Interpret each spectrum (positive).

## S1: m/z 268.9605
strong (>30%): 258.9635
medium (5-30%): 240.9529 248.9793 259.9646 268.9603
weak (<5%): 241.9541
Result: Reads as inorganic or metal-containing ion. Observed at 56 s.

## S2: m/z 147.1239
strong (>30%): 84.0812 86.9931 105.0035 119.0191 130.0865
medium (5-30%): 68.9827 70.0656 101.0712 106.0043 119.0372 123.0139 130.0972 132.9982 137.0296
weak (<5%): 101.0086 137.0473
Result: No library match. No formula scored well. Fragments with one fitting formula: 130.0972 C5H12N3O+, 101.0712 C4H9N2O+, 70.0656 C4H8N+. Observed at 55 s.

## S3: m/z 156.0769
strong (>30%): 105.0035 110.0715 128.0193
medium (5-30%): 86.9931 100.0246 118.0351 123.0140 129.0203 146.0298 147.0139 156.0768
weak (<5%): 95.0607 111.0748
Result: Ion formula C6H10N3O2+; adduct and structure open. This scan alone may not settle the call. Some main peaks are unassigned, so the spectrum may be mixed. Observed at 56 s.

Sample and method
Source: Pavona decussata
Acquired on: ThermoTM Q-ExactiveTM mass spectrometer
Preparation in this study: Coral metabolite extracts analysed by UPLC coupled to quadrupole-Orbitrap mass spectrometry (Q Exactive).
Material: coral
Title: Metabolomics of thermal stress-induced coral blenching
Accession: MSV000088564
